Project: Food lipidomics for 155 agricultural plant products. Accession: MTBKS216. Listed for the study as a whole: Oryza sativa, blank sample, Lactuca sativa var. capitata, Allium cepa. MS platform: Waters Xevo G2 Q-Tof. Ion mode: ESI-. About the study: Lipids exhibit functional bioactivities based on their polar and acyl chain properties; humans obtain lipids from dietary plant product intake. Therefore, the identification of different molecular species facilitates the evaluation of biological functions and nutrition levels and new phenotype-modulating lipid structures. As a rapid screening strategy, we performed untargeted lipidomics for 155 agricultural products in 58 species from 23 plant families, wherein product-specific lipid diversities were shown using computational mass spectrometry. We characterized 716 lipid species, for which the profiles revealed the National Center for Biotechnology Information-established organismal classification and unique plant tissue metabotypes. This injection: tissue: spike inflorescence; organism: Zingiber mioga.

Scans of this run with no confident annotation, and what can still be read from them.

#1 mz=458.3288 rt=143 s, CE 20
458.326 Th, 10000 (C28H44NO4- (precursor))
368.298 Th, 1931 (C25H38NO-)
352.268 Th, 1406
345.257 Th, 1018 (C26H33-)
300.234 Th, 283 (C20H30NO-)
299.224 Th, 1385 (C17H31O4-)
298.214 Th, 1952
297.208 Th, 546 (C17H29O4-)
282.189 Th, 546
281.203 Th, 336
280.196 Th, 472
222.859 Th, 472
162.125 Th, 598
158.061 Th, 294 (C10H8NO-)
-> Tentative composition C28H44NO4-. A better scan would help confirm this. Confidence 0.72.

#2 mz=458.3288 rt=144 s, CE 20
431.183 Th, 1908
369.301 Th, 3891
368.298 Th, 10000 (C25H38NO-)
350.281 Th, 1756 (C22H38O3-•)
300.233 Th, 3970 (C20H30NO-)
298.218 Th, 3436 (C20H28NO-)
281.194 Th, 2137
118.069 Th, 1526
-> Tentative composition C28H44NO4-. Confidence 0.74.

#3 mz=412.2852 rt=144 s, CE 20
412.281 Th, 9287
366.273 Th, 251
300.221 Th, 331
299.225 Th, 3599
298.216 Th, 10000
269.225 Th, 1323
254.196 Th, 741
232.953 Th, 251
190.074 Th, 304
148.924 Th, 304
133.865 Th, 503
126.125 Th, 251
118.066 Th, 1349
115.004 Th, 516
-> Fragments with one fitting formula: 118.066 C8H8N-, 115.004 C4H3O4-.

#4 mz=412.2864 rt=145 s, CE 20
299.221 Th, 346
298.305 Th, 6992
298.217 Th, 10000 (C20H28NO-)
298.188 Th, 249
297.218 Th, 831
279.220 Th, 374
215.183 Th, 332
102.017 Th, 554
-> Tentative composition C26H38NO3-. Confidence 0.51.

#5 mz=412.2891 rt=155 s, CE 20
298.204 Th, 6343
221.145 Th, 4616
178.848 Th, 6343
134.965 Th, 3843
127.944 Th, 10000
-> Tentative composition C23H42NO3S-.

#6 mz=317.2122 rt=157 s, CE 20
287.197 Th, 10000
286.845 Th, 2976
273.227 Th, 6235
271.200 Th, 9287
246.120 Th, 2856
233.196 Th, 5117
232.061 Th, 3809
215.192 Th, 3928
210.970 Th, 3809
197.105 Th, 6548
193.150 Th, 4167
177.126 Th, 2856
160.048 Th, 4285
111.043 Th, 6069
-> Tentative composition C20H29O3-. Much of the strong signal is not assigned to this ion.

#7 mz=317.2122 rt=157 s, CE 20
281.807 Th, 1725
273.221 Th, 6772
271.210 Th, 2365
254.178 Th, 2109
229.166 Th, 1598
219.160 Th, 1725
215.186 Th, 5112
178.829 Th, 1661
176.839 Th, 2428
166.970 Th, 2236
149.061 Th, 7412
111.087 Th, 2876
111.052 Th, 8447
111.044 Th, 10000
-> Ion formula C20H29O3-; adduct and structure open. Much of the strong signal is not assigned to this ion.

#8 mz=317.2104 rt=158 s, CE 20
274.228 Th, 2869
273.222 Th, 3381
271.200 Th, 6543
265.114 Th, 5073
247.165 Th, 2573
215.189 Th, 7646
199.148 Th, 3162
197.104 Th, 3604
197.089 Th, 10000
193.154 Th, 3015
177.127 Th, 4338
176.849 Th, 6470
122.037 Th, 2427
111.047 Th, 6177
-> Ion formula C20H29O3-; adduct and structure open. A better scan would help confirm this. Much of the strong signal is not assigned to this ion.

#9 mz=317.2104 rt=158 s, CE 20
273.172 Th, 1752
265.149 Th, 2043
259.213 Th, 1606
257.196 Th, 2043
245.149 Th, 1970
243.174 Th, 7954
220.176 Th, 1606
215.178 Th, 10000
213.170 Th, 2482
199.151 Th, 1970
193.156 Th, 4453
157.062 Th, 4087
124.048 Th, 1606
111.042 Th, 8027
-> Tentative composition C20H29O3-. A better scan would help confirm this. Much of the strong signal is not assigned to this ion.

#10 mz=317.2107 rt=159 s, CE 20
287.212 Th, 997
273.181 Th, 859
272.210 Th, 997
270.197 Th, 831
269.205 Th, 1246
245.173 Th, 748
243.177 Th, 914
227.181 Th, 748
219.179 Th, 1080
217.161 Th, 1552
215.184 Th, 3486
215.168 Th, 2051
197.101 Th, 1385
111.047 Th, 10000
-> Tentative composition C20H29O3-. A better scan would help confirm this.

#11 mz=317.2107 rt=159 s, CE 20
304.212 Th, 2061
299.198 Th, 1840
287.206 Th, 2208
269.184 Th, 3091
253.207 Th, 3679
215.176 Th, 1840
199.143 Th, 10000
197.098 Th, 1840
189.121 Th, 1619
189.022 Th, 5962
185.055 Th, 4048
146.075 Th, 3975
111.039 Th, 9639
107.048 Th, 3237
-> Tentative composition C20H29O3-. A better scan would help confirm this. Much of the strong signal is not assigned to this ion.

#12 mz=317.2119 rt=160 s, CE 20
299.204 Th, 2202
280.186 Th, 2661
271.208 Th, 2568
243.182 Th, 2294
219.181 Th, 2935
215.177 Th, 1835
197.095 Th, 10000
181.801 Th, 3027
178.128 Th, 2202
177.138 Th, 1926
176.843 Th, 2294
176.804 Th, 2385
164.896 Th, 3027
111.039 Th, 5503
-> Tentative composition C20H29O3-. Much of the strong signal is not assigned to this ion.

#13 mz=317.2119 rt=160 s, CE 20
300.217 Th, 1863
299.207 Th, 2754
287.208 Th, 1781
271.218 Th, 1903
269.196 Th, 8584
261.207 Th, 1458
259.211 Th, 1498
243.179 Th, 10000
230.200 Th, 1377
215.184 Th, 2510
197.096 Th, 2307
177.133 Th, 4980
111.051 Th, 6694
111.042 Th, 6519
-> Tentative composition C20H29O3-. Much of the strong signal is not assigned to this ion.

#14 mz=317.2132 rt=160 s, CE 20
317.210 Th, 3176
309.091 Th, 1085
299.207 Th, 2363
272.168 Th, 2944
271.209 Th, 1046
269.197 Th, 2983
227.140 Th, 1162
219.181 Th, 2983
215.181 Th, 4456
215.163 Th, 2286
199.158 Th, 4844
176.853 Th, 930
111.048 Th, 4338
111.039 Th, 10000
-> Tentative composition C20H29O3-. Much of the strong signal is not assigned to this ion.

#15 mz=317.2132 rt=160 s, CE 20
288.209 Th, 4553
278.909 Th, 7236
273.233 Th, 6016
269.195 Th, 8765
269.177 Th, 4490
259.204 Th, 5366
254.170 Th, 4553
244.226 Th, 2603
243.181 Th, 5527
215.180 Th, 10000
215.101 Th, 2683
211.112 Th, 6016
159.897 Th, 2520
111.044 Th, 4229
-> Tentative composition C20H29O3-. Much of the strong signal is not assigned to this ion.

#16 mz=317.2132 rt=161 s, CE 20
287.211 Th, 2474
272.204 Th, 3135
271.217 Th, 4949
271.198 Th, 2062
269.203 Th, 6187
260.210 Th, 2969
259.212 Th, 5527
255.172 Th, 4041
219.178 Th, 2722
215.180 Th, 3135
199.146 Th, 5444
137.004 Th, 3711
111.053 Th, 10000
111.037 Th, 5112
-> Tentative composition C20H29O3-. A better scan would help confirm this. Much of the strong signal is not assigned to this ion.

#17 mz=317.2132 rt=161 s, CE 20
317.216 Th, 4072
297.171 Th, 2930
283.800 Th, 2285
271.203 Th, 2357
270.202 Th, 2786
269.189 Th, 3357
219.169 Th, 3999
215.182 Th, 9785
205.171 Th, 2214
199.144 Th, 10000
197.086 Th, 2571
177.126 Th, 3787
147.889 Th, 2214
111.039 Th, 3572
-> Tentative composition C20H29O3-. A better scan would help confirm this. Much of the strong signal is not assigned to this ion.

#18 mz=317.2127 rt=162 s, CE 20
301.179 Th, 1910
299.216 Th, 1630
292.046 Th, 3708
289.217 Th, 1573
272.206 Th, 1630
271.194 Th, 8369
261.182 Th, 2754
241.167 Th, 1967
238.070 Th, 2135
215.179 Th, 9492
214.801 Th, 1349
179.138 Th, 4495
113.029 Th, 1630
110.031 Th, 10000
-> Tentative composition C20H29O3-. Much of the strong signal is not assigned to this ion.

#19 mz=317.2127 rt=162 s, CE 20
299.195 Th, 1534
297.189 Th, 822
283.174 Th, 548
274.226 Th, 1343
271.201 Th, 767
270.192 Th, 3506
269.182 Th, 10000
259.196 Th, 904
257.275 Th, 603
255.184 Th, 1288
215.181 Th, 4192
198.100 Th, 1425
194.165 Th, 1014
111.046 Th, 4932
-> Tentative composition C20H29O3-. Much of the strong signal is not assigned to this ion.

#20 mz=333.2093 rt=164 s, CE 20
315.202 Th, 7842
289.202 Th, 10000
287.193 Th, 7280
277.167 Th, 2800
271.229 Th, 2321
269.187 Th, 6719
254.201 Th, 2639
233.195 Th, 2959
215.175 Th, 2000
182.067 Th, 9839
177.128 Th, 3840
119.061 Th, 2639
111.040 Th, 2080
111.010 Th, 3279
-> Ion formula C20H29O4-; adduct and structure open. A better scan would help confirm this. Much of the strong signal is not assigned to this ion.

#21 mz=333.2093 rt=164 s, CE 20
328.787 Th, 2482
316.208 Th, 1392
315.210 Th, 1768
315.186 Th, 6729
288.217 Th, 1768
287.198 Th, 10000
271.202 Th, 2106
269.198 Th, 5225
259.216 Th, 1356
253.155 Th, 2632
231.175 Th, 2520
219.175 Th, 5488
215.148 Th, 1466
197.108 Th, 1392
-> Ion formula C20H29O4-; adduct and structure open. A better scan would help confirm this. Much of the strong signal is not assigned to this ion.

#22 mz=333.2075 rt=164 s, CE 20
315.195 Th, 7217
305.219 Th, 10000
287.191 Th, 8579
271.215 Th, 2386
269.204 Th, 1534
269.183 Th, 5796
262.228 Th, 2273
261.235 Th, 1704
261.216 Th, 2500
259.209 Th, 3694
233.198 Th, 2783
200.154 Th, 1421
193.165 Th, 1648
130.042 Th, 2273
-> Ion formula C20H29O4-; adduct and structure open. Much of the strong signal is not assigned to this ion.

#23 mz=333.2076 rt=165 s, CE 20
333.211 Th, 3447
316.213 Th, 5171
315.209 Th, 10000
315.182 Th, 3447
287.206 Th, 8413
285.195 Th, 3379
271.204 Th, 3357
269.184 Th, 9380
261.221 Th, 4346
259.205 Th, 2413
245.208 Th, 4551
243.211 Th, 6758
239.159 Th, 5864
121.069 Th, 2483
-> Ion formula C20H29O4-; adduct and structure open. Much of the strong signal is not assigned to this ion.

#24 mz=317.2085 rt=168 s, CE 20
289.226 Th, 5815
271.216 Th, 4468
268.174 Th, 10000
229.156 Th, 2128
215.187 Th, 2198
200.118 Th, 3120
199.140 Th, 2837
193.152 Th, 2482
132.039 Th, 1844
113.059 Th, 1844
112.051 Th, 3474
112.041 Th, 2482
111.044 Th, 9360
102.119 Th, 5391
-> Fragments with one fitting formula: 112.051 C4H6N3O-, 112.041 C5H6NO2-.

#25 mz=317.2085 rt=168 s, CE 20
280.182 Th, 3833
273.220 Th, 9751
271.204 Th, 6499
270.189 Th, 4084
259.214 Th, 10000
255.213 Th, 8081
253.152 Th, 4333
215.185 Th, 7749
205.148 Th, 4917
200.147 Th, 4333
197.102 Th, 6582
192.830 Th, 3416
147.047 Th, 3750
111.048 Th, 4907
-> Tentative composition C15H29N2O5-. Much of the strong signal is not assigned to this ion.

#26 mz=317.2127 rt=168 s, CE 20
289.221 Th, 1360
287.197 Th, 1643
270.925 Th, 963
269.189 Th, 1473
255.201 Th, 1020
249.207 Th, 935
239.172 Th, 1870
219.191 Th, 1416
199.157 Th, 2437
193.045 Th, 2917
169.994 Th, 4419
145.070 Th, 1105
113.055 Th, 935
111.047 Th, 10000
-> Ion formula C20H29O3-; adduct and structure open. Much of the strong signal is not assigned to this ion.

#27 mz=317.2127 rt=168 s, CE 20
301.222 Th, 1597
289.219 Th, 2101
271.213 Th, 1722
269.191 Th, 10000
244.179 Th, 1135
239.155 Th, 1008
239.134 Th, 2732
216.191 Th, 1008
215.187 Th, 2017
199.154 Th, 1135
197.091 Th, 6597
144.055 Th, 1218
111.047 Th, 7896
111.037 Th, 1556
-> Ion formula C20H29O3-; adduct and structure open. Much of the strong signal is not assigned to this ion.

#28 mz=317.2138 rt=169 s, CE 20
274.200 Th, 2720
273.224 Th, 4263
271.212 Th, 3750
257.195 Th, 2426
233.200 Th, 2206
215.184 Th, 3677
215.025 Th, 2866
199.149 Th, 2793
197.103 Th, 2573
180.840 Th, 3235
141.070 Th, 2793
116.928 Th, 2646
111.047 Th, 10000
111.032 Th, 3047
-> Ion formula C20H29O3-; adduct and structure open. A better scan would help confirm this. Much of the strong signal is not assigned to this ion.

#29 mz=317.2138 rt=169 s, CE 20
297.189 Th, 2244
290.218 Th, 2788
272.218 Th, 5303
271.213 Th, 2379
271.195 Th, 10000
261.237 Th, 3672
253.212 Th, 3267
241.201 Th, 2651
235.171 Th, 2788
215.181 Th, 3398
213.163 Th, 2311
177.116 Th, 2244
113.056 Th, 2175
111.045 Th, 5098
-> Ion formula C20H29O3-; adduct and structure open. A better scan would help confirm this. Much of the strong signal is not assigned to this ion.
